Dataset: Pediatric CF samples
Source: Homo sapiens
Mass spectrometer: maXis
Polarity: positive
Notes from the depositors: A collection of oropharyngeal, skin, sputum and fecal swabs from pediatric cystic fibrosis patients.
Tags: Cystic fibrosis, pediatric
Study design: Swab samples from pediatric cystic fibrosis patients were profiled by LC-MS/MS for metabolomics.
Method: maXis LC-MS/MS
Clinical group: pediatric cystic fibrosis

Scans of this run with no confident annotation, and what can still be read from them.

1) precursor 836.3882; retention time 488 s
strong (>30%): 109.029 [C6H5O2+] 169.053 197.080 [C10H13O4+] 239.091 [C12H15O5+] 267.121 [C14H19O5+] 387.163 [C18H27O9+]
medium (5-30%): 127.041 198.085 240.093 268.123 273.175 299.108 355.280 365.131 [C29H17+] 415.191 [C30H25NO+•] 497.277 631.467 819.562
Annotation: Ion formula C38H62NO19+; adduct and structure open. A better scan would help confirm this. Confidence 0.90.

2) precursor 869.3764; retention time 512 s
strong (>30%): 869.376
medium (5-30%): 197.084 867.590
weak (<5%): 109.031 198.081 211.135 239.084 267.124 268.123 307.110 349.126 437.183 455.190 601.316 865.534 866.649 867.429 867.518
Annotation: Tentative composition C40H62NaO19+. Another ion of the same compound would help confirm this.

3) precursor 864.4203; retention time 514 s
strong (>30%): 169.050 197.081 [C10H13O4+] 239.090 [C12H15O5+] 267.122 [C14H19O5+] 415.194 [C20H31O9+]
medium (5-30%): 89.057 109.027 127.041 133.086 [C6H13O3+] 198.084 223.127 240.092 268.123 387.157 [C25H23O4+] 416.196 601.308 862.527 862.639
Annotation: [M+NH4]+ of C40H62O19; a weak lead is CC(=O)OCC1(OC2OC(COC(=O)C(C)C)C(OC(=O)C(C)C)C(OC(=O)C(C)C)C2OC(C)=O)OC(COC(=O)C(C)C)C(OC(=O)C(C)C)C1OC(=O)C(C)C or something close to it. Confidence 0.51.
Structure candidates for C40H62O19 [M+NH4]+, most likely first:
  Sucrose acetate isobutyrate, CC(=O)OCC1OC(OC2(COC(C)=O)OC(COC(=O)C(C)C)C(OC(=O)C(C)C)C2OC(=O)C(C)C)C(OC(=O)C(C)C)C(OC(=O)C(C)C)C1OC(=O)C(C)C: 0.19
  CC(=O)OCC1OC(OC2(COC(=O)C(C)C)OC(COC(C)=O)C(OC(=O)C(C)C)C2OC(=O)C(C)C)C(OC(=O)C(C)C)C(OC(=O)C(C)C)C1OC(=O)C(C)C: 0.11
  CC(=O)OCC1(OC2OC(COC(=O)C(C)C)C(OC(=O)C(C)C)C(OC(=O)C(C)C)C2OC(=O)C(C)C)OC(COC(=O)C(C)C)C(OC(=O)C(C)C)C1OC(C)=O: 0.06
  CC(=O)OCC1(OC2OC(COC(=O)C(C)C)C(OC(=O)C(C)C)C(OC(=O)C(C)C)C2OC(C)=O)OC(COC(=O)C(C)C)C(OC(=O)C(C)C)C1OC(=O)C(C)C: 0.06
  not listed: 0.58
